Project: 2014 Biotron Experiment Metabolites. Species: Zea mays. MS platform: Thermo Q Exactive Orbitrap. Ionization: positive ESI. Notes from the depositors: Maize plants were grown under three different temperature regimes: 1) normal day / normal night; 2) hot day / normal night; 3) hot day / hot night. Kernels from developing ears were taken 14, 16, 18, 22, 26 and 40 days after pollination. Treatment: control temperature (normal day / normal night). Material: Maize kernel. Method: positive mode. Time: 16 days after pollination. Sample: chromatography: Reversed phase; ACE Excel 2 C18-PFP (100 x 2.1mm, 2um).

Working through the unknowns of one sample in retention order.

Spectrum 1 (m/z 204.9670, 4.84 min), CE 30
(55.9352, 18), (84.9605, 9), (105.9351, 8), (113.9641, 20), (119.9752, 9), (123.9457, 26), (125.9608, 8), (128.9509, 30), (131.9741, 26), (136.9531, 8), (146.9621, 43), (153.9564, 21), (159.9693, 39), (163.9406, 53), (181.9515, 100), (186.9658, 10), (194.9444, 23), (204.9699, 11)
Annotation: Likely inorganic or metal-containing ion. (p = 0.65) The spectrum may be mixed.

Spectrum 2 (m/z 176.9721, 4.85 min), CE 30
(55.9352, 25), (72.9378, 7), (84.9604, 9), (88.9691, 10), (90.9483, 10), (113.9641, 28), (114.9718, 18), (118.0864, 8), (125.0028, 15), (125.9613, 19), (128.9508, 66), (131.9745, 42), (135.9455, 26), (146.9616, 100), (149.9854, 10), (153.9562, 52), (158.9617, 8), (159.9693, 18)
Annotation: Likely inorganic or metal-containing ion. (p = 0.80)

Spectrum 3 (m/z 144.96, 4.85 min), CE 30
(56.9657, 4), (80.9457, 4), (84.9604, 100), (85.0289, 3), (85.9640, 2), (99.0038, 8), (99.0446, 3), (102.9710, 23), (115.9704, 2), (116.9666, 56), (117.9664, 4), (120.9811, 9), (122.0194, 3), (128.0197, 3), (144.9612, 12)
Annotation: Likely inorganic or metal-containing ion. (p = 0.80)

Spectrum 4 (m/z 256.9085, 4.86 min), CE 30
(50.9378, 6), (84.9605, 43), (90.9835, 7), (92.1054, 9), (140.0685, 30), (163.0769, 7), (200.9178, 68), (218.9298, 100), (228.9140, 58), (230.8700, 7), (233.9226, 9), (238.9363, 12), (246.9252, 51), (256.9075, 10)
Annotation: Likely inorganic or metal-containing ion. (p = 0.80)

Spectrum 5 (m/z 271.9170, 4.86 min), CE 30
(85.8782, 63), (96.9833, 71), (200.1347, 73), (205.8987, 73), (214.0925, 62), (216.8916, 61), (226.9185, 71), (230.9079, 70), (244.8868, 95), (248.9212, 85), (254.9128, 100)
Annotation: Likely inorganic or metal-containing ion. (p = 0.65)

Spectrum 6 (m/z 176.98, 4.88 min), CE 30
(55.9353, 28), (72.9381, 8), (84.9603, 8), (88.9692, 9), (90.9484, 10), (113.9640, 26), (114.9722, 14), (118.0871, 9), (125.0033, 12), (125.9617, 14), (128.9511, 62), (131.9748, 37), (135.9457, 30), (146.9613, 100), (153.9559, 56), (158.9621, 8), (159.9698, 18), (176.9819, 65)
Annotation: Likely inorganic or metal-containing ion. (p = 0.80) The spectrum may be mixed.

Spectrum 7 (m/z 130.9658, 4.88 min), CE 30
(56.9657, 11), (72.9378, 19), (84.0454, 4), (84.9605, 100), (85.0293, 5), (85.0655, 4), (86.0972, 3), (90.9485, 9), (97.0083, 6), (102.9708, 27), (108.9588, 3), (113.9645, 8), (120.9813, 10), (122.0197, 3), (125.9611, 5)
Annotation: Likely inorganic or metal-containing ion. (p = 0.80)

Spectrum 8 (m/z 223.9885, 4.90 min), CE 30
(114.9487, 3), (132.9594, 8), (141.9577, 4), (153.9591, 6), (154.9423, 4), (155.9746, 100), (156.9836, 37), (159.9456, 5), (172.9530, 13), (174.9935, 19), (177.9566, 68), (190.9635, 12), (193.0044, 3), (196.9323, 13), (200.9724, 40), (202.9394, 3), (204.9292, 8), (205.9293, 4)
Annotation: Likely inorganic or metal-containing ion. (p = 0.80)

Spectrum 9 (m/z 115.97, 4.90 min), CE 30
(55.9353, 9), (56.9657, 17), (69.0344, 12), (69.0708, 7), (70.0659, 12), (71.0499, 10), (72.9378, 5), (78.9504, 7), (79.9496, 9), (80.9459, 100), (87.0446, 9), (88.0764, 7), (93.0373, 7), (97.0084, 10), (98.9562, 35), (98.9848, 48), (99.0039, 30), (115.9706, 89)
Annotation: No confident formula. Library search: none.

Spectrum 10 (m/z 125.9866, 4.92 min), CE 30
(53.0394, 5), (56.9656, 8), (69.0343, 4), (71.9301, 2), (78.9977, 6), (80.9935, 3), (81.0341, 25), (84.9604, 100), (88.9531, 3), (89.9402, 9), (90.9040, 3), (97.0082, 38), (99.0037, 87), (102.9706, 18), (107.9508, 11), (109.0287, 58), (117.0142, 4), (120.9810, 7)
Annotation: Likely inorganic or metal-containing ion. (p = 0.80)

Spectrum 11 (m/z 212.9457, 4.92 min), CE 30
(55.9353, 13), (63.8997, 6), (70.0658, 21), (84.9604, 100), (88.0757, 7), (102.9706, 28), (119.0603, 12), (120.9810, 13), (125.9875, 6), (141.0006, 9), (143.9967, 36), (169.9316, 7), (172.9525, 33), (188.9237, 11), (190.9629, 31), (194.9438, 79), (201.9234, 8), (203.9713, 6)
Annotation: Likely inorganic or metal-containing ion. (p = 0.80)

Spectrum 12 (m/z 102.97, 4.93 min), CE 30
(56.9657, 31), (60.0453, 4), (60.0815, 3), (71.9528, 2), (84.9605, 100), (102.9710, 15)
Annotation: Likely inorganic or metal-containing ion. (p = 0.80)

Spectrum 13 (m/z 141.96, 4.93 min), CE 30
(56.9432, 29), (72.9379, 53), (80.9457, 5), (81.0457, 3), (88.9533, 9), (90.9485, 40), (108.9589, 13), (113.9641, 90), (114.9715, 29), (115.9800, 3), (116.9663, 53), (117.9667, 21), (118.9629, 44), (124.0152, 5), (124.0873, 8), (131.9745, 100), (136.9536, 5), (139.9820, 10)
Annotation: Likely inorganic or metal-containing ion. (p = 0.80)

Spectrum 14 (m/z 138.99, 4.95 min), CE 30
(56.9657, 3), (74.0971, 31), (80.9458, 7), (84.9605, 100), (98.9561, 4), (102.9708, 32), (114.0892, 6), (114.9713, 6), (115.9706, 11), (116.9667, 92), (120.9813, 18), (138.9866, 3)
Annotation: Likely inorganic or metal-containing ion. (p = 0.80) The spectrum may be mixed.

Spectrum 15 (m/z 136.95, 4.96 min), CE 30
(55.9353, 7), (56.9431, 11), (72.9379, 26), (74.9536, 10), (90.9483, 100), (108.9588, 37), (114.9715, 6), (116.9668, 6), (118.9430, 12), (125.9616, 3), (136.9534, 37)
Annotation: Likely inorganic or metal-containing ion. (p = 0.80)

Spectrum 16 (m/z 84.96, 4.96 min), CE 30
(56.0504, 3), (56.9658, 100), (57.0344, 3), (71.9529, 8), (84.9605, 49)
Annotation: Likely inorganic or metal-containing ion. (p = 0.80)

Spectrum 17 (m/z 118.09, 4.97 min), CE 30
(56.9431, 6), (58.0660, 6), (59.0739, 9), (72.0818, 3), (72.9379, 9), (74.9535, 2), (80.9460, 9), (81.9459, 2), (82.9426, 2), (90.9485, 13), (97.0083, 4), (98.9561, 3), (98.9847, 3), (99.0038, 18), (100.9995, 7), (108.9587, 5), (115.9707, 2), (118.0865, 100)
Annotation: No confident formula. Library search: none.

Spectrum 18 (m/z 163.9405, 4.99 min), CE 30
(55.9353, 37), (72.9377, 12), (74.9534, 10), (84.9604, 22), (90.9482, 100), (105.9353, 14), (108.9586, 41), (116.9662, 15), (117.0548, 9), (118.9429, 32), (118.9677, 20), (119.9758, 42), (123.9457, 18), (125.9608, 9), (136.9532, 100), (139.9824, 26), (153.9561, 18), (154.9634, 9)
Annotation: Likely inorganic or metal-containing ion. (p = 0.80)

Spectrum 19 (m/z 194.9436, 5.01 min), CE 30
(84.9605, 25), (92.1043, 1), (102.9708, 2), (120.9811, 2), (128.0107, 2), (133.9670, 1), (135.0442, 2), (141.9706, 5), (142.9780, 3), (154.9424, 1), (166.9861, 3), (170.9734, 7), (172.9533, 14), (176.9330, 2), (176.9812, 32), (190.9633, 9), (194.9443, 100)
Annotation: Likely inorganic or metal-containing ion. (p = 0.80)

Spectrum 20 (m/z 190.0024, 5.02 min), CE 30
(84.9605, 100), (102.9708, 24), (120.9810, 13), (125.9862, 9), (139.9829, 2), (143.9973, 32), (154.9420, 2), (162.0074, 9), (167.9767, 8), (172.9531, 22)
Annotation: Likely inorganic or metal-containing ion. (p = 0.80)

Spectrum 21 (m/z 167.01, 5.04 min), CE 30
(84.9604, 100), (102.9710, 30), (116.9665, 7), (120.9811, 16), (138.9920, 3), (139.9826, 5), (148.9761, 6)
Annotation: Probably not a sample metabolite as such: calcium adduct ion, CaC3H8N2O2Na+. (p = 0.86)

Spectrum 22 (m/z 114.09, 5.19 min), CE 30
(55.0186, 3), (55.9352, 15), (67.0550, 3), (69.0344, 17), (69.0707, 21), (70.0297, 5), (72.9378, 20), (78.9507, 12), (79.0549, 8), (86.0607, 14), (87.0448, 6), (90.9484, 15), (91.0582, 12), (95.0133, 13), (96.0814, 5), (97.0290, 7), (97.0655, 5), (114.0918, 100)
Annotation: By mass alone: 96.0814 C6H10N+, 86.0607 C4H8NO+. No confident formula. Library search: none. The spectrum may be mixed.

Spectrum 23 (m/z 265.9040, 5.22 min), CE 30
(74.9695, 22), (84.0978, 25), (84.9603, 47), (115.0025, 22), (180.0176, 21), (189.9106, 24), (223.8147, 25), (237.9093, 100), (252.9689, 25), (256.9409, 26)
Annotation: Likely inorganic or metal-containing ion. (p = 0.65)

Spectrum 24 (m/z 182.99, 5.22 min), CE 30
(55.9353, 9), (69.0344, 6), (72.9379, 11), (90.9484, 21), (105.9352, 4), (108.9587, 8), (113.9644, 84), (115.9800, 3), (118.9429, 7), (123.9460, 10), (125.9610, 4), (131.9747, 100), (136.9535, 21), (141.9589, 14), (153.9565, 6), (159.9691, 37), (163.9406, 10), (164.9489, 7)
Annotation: Likely inorganic or metal-containing ion. (p = 0.80)

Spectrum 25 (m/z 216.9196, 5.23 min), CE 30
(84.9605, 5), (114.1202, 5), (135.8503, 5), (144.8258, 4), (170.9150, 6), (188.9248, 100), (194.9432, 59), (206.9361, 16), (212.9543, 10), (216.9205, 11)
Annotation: Likely inorganic or metal-containing ion. (p = 0.80)
